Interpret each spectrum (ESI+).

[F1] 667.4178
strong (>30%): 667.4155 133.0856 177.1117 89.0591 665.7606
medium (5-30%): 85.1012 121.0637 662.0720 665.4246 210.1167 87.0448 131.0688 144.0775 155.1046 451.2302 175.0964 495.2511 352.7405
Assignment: Small ions: 89.0591 C4H9O2+, 87.0448 C4H7O2+, 85.1012 C6H13+. It comes off at 6.1 min.

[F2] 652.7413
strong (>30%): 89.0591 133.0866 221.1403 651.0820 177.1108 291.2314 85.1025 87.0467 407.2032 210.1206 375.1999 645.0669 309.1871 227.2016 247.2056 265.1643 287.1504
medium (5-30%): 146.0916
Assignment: Small ions: 146.0916 C5H12N3O2+, 133.0866 C6H13O3+, 89.0591 C4H9O2+. It comes off at 6.1 min.

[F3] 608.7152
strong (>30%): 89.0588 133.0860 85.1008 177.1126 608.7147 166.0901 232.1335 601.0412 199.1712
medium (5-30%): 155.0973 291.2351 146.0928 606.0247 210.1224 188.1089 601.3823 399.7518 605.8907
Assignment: Small ions: 133.0860 C6H13O3+, 89.0588 C4H9O2+, 85.1008 C6H13+. It comes off at 6.1 min.

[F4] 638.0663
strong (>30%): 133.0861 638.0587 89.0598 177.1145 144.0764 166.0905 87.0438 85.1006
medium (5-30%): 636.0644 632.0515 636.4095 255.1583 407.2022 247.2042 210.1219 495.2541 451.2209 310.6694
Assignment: Small ions: 133.0861 C6H13O3+, 89.0598 C4H9O2+, 87.0438 C4H7O2+, 85.1006 C6H13+. It comes off at 6.1 min.

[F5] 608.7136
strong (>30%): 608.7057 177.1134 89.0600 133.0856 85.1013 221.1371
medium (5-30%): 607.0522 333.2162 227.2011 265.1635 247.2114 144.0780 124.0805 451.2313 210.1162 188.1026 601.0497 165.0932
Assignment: Small ions: 89.0600 C4H9O2+, 85.1013 C6H13+. It comes off at 6.1 min.

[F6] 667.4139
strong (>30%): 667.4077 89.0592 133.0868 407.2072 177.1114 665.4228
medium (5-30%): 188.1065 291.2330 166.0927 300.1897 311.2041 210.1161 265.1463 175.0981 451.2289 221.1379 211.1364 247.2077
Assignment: Small ions: 89.0592 C4H9O2+. It comes off at 6.1 min.

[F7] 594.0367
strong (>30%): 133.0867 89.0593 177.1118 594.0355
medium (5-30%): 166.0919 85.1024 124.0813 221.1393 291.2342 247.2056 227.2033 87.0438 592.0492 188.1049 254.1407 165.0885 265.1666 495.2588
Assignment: Small ions: 89.0593 C4H9O2+, 87.0438 C4H7O2+. It comes off at 6.1 min.

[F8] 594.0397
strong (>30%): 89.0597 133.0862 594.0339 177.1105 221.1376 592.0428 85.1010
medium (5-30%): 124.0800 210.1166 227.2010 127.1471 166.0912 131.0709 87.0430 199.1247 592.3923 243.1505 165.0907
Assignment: Small ions: 133.0862 C6H13O3+, 131.0709 C6H11O3+, 127.1471 C9H19+, 89.0597 C4H9O2+, 87.0430 C4H7O2+, 85.1010 C6H13+. It comes off at 6.1 min.

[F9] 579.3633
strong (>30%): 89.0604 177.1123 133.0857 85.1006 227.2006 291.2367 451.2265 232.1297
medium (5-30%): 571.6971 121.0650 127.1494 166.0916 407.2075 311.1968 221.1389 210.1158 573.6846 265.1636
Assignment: Small ions: 121.0650 C8H9O+, 89.0604 C4H9O2+, 85.1006 C6H13+. It comes off at 6.1 min.

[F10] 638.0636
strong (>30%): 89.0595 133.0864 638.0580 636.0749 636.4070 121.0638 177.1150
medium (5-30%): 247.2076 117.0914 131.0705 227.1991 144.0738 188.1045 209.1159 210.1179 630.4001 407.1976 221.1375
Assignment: Small ions: 133.0864 C6H13O3+, 131.0705 C6H11O3+, 117.0914 C6H13O2+, 89.0595 C4H9O2+. It comes off at 6.1 min.

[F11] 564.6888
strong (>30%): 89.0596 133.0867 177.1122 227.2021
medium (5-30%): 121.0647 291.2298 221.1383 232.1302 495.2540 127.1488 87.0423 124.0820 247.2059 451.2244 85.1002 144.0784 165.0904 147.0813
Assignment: Small ions: 127.1488 C9H19+, 89.0596 C4H9O2+, 85.1002 C6H13+. It comes off at 6.1 min.

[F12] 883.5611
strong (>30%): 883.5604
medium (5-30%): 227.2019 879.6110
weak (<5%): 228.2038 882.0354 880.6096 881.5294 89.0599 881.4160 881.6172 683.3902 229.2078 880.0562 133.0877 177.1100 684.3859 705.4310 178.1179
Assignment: Best ion formula, uncertain: C42H84NaO17+. It comes off at 6.2 min.

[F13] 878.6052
strong (>30%): 227.2010 [C14H27O2+] 878.6061 [precursor]
medium (5-30%): 228.2054 133.0869 89.0597 [C4H9O2+]
weak (<5%): 177.1117 [C8H17O4+] 861.5798 229.2058 862.5815
Assignment: [M+NH4]+ of C42H84O17; probably CCCCCCCCCCCC(=O)OCCOCCOCCOCCOCCOCCOCCOCCOCCOCCOCCOCCOCCOCCOCCO or a near isomer. Class: Fatty Acyls. It comes off at 6.2 min.
Ranked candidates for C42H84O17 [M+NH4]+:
- CCCCCCCCCCCC(=O)OCCOCCOCCOCCOCCOCCOCCOCCOCCOCCOCCOCCOCCOCCOCCO 76%
- none of these 24%

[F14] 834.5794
strong (>30%): 227.2013 [C14H27O2+] 834.5795 [precursor]
medium (5-30%): 228.2043 133.0855 [C6H13O3+] 89.0600 [C4H9O2+]
weak (<5%): 177.1127 271.2271
Assignment: [M+NH4]+ of C40H80O16; probably CCCCCCCCCCCC(=O)OCCOCCOCCOCCOCCOCCOCCOCCOCCOCCOCCOCCOCCOCCO or a near isomer. Class: Fatty Acyls. It comes off at 6.2 min.
Ranked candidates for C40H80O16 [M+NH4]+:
- CCCCCCCCCCCC(=O)OCCOCCOCCOCCOCCOCCOCCOCCOCCOCCOCCOCCOCCOCCO 76%
- none of these 24%

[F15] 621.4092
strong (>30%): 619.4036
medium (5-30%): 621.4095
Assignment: C30H60NaO11+; most likely C30H60O11 as [M+Na]+. No structure assigned. What was isolated is the M+2 isotope of that ion. It comes off at 6.2 min.

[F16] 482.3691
strong (>30%): 227.2009 [C14H27O2+]
medium (5-30%): 228.2045 465.3424 [C24H49O8+ (NH3 lost)] 482.3677 [precursor]
weak (<5%): 466.3463 133.0863
Assignment: [M+NH4]+ of C24H48O8; probably CCCCCCCCCCCC(=O)OCCOCCOCCOCCOCCOCCO or a near isomer. Class: Fatty Acyls. It comes off at 6.3 min.
Ranked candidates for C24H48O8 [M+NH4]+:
- CCCCCCCCCCCC(=O)OCCOCCOCCOCCOCCOCCO 77%
- none of these 23%

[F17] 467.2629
strong (>30%): 467.2615 [precursor]
medium (5-30%): 227.2010 [C14H27O2+] 407.2419 [C23H35O6+ (C2H4O2 lost)] 228.2030 347.2246 149.1342 465.2822
weak (<5%): 285.2174 206.2034 464.3032 83.0854 [C6H11+] 408.2383 253.1482 127.0368 289.2570 165.0943 343.0319 345.2367
Assignment: Best ion formula, uncertain: C25H39O8+. It comes off at 6.3 min.
Ranked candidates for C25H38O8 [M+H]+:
- COC(=O)C1CCC2(O)C3CCC4(O)CC(OC(C)=O)CCC4(COC(C)=O)C3CCC12C 15%
- none of these 85%

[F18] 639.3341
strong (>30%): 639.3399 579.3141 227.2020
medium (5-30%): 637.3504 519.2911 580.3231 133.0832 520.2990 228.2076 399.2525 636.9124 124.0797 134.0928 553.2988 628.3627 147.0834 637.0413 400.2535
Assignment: Losses from the precursor: C2H4O2 to 579.3141. It comes off at 6.3 min.

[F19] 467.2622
strong (>30%): 467.2633 [precursor]
medium (5-30%): 407.2386 [C21H36NaO6+ (C2H4O2 lost)] 227.2005 [C14H27O2+] 347.2188 [C19H32NaO4+] 205.1977 408.2510 [C23H36O6+•] 123.1131 99.0445 [C5H7O2+] 197.1463 93.0696 [C7H9+] 124.0809 242.1057
weak (<5%): 96.0940 132.8704 465.2862 135.1196 464.2990 121.0385
Assignment: Best ion formula, uncertain: C23H40NaO8+. A better scan would help confirm this. It comes off at 6.3 min.

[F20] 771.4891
strong (>30%): 771.4855 [precursor]
medium (5-30%): 397.2736 [C26H37O3+] 398.2803 767.5394 89.0606
weak (<5%): 768.5367 87.0442 [C4H7O2+] 177.1112 [C8H17O4+] 291.2242 769.5165 133.0853 [C6H13O3+] 199.1475 [C15H19+] 475.3024 [C26H44NaO6+] 451.2547 [C21H39O10+] 434.2894 769.4348 171.0635 [C6H12NaO4+] 551.3032
Assignment: Tentatively CCCCCCCCCc1ccc(OCCOCCOCCOCCOCCOCCOCCOCCOCCOCCOCCOCCO)cc1 (C39H72O13, [M+Na]+). Another ion of the same compound would help confirm this. It comes off at 6.3 min.

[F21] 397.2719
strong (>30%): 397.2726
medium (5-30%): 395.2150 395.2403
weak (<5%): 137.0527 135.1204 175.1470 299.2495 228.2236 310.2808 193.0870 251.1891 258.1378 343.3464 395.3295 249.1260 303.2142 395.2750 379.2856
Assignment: Best ion formula, uncertain: C19H42O6P+. A better scan would help confirm this. It comes off at 6.4 min.

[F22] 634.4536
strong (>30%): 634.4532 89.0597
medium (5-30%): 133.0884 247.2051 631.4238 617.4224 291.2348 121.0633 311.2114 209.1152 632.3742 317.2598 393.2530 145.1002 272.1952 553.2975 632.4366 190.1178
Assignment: Composition C33H64NO10+; not identified further. A better scan would help confirm this. It comes off at 6.4 min.

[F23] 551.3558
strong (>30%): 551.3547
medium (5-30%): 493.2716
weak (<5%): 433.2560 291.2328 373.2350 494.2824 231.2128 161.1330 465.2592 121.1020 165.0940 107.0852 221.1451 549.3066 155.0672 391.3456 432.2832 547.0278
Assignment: Best ion formula, uncertain: C31H51O8+. A better scan would help confirm this. It comes off at 6.4 min.

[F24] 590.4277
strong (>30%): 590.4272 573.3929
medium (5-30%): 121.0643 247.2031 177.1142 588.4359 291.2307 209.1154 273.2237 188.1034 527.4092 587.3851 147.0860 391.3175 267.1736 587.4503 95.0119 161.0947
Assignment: Composition C31H60NO9+; not identified further. A better scan would help confirm this. It comes off at 6.4 min.

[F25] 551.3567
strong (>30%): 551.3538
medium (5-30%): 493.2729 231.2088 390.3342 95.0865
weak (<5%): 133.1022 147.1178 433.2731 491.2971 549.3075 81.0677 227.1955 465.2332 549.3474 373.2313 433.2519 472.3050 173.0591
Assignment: Best ion formula, uncertain: C31H51O8+. A better scan would help confirm this. It comes off at 6.4 min.

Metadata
Species: Homo sapiens
Mass spectrometer: maXis impact HD
Material: stool (fecal swab)
Method: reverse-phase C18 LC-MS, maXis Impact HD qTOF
Extract: 90% ethanol-water
Project: American Gut Phase 1 - Metabolomics
MassIVE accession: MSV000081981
